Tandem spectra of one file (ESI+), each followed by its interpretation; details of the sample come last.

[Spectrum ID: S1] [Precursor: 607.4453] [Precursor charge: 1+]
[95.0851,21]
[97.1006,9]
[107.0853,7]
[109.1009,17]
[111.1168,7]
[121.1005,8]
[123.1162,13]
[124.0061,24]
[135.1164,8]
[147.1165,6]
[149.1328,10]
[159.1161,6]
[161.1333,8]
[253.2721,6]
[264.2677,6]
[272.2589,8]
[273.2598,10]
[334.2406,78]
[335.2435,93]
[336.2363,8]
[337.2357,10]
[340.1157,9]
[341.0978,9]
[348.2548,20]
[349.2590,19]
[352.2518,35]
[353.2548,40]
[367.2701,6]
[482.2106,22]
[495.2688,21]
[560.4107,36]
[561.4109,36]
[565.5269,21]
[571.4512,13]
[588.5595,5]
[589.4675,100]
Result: Fragments with one fitting formula: 159.1161 C12H15+, 149.1328 C11H17+, 147.1165 C11H15+, 135.1164 C10H15+, 123.1162 C9H15+, 121.1005 C9H13+, 111.1168 C8H15+, 109.1009 C8H13+, 107.0853 C8H11+, 97.1006 C7H13+, 95.0851 C7H11+. No formula scored well. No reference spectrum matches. RT = 792 s

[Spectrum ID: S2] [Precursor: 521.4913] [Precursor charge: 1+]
[95.0850,24] [C7H11+]
[97.1007,13] [C7H13+]
[109.1008,23] [C8H13+]
[111.1165,9] [C8H15+]
[121.1008,9] [C9H13+]
[123.1165,15] [C9H15+]
[135.1165,11] [C10H15+]
[137.1322,8] [C10H17+]
[149.1322,8] [C11H17+]
[163.1477,4] [C12H19+]
[175.1482,4] [C13H19+]
[467.4611,10] [C34H59+]
[485.4712,63] [C34H61O+]
[503.4816,100] [C34H63O2+]
Result: A weak lead: FA 34:2;O, C34H64O3, [M+H]+. RT = 785 s

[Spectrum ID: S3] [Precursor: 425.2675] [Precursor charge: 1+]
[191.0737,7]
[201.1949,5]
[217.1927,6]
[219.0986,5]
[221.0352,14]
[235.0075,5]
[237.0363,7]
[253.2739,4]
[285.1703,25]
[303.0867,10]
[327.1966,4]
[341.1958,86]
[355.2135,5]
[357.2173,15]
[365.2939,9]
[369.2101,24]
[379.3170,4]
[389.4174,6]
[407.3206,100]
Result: Tentative composition C27H37O4+. This scan alone may not settle the call. Much of the strong signal is not assigned to this ion. RT = 778 s

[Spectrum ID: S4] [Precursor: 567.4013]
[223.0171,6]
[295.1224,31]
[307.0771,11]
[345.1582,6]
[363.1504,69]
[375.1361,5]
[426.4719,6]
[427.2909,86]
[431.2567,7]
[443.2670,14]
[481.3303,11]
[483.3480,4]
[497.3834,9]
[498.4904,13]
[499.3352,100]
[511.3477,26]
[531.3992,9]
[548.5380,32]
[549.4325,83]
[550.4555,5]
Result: Tentative composition C36H55O5+. This scan alone may not settle the call. Much of the strong signal is not assigned to this ion. RT = 800 s

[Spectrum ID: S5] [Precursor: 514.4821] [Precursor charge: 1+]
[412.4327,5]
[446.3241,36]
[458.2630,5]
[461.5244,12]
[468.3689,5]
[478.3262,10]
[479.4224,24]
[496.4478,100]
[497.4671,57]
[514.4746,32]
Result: Tentative composition C31H64NO4+. This scan alone may not settle the call. RT = 792 s

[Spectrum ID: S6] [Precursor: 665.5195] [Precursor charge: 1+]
[171.1488,4] [C9H19N2O+]
[185.1646,21] [C10H21N2O+]
[213.1594,13] [C11H21N2O2+]
[217.1544,21] [C10H21N2O3+]
[336.2892,6] [C21H38NO2+]
[354.3000,6] [C21H40NO3+]
[384.3257,7] [C26H42NO+]
[421.3783,80] [C26H49N2O2+]
[449.3730,100] [C27H49N2O3+]
[467.3841,5] [C27H51N2O4+]
Result: Tentative composition C37H69N4O6+. RT = 780 s

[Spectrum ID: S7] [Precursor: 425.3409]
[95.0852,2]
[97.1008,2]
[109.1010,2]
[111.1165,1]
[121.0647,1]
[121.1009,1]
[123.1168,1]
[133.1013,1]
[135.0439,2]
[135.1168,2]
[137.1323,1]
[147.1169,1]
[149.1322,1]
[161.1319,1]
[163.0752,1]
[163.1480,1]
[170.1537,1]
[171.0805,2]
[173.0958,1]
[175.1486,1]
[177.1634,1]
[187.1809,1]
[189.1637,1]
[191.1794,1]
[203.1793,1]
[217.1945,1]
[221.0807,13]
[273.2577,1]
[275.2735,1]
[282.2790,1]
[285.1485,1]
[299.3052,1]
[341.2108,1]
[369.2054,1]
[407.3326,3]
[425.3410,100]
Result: Ion C29H45O2+, likely [M+H]+ of C29H44O2; structure open. RT = 795 s

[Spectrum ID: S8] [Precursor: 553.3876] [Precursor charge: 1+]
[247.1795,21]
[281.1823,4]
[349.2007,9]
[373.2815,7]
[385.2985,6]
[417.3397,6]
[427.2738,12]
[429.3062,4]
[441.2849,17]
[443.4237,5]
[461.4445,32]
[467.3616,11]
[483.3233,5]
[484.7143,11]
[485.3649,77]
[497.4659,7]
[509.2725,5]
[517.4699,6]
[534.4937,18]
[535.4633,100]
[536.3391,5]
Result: The ion is C35H53O5+. This scan alone may not settle the call. Much of the strong signal is not assigned to this ion. RT = 795 s

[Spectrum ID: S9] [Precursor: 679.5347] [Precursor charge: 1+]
[132.1018,5] [C6H14NO2+]
[199.1804,29] [C11H23N2O+]
[227.1753,12] [C12H23N2O2+]
[245.1857,22] [C12H25N2O3+]
[322.2735,6] [C20H36NO2+]
[407.3627,97] [C25H47N2O2+]
[435.3575,100] [C26H47N2O3+]
[453.3689,7] [C26H49N2O4+]
[679.5382,7] [C38H71N4O6+ (precursor)]
Result: Tentative composition C38H71N4O6+. RT = 770 s

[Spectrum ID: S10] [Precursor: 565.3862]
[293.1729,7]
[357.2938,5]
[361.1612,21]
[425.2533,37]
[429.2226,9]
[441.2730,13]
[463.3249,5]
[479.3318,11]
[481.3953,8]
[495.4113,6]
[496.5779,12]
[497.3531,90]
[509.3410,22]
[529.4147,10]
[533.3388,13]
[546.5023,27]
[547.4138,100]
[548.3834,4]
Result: The ion is C36H53O5+. This scan alone may not settle the call. Much of the strong signal is not assigned to this ion. RT = 770 s

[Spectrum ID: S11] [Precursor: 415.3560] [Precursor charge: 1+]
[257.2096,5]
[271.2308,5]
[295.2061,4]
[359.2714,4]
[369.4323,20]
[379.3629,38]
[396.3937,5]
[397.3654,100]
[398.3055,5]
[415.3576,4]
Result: Tentative composition C28H47O2+. This scan alone may not settle the call. Much of the strong signal is not assigned to this ion. RT = 789 s

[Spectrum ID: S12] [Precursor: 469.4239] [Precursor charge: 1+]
[95.0851,10] [C7H11+]
[97.0644,3] [C6H9O+]
[97.1007,13] [C7H13+]
[107.0852,3] [C8H11+]
[109.1009,8] [C8H13+]
[111.0803,3] [C7H11O+]
[111.1165,7] [C8H15+]
[115.0751,2] [C6H11O2+]
[121.1009,6] [C9H13+]
[123.1166,6] [C9H15+]
[125.0958,5] [C8H13O+]
[125.1322,2] [C9H17+]
[129.0906,2] [C7H13O2+]
[135.1166,9] [C10H15+]
[137.1325,3] [C10H17+]
[139.1116,7] [C9H15O+]
[143.1065,2] [C8H15O2+]
[149.1323,9] [C11H17+]
[153.1271,7] [C10H17O+]
[157.1221,2] [C9H17O2+]
[163.1479,7] [C12H19+]
[167.1427,5] [C11H19O+]
[177.1635,5] [C13H21+]
[181.1584,4] [C12H21O+]
[191.1793,4] [C14H23+]
[195.1739,3] [C13H23O+]
[205.1947,2] [C15H25+]
[209.1896,2] [C14H25O+]
[219.2104,2] [C16H27+]
[223.2054,2] [C15H27O+]
[237.2212,2] [C16H29O+]
[251.2367,2] [C17H31O+]
[359.3667,7] [C26H47+]
[377.3771,17] [C26H49O+]
[451.4138,13] [C29H55O3+]
[469.4247,100] [C29H57O4+ (precursor)]
Result: A weak lead: MG 26:1, C29H56O4, [M+H]+. RT = 774 s

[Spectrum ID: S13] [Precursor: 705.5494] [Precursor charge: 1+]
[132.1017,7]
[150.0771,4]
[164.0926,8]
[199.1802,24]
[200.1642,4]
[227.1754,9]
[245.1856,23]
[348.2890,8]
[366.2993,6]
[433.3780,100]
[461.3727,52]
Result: Fragments with one fitting formula: 164.0926 C7H10N5+, 132.1017 C6H14NO2+. No formula scored well. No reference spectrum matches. RT = 790 s

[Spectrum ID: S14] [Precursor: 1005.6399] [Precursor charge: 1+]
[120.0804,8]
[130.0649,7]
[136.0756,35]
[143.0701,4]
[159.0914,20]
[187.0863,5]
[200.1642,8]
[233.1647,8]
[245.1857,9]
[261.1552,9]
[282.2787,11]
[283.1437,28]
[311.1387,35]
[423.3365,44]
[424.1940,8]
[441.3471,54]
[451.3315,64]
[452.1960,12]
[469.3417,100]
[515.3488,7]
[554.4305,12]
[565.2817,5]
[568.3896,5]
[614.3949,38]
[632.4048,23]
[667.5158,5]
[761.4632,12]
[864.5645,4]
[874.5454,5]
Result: Fragments with one fitting formula: 159.0914 C10H11N2+, 136.0756 C8H10NO+, 130.0649 C9H8N+, 120.0804 C8H10N+. Commonly read as 159.0914 (tryptophan immonium), 136.0756 (tyrosine immonium), though other structures fit. No formula scored well. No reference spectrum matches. RT = 798 s

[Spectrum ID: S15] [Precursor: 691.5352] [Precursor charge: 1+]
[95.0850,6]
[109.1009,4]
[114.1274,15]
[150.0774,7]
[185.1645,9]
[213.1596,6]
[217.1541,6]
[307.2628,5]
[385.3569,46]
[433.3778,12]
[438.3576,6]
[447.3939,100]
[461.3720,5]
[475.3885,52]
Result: Fragments with one fitting formula: 114.1274 C7H16N+, 95.0850 C7H11+. Formula candidates: C39H71N4O6+ (90% of fragment height); C37H76N2O7P+ (90% of fragment height). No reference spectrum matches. RT = 794 s

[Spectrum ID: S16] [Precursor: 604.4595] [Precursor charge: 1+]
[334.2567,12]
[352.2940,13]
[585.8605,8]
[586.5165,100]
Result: The ion is C33H66NO6S+. This scan alone may not settle the call. Much of the strong signal is not assigned to this ion. RT = 782 s

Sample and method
Source given for the study: soil microbial community
MS platform: LTQ Orbitrap Velos Pro
Study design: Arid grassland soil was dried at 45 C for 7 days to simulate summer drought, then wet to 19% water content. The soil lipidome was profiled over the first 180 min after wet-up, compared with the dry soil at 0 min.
Material: arid grassland soil
Time: 30 min after wet-up
Method: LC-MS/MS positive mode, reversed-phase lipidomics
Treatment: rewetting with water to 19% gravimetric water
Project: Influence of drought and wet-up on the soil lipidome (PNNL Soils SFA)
Keywords: soil lipidomics, drought, wet-up
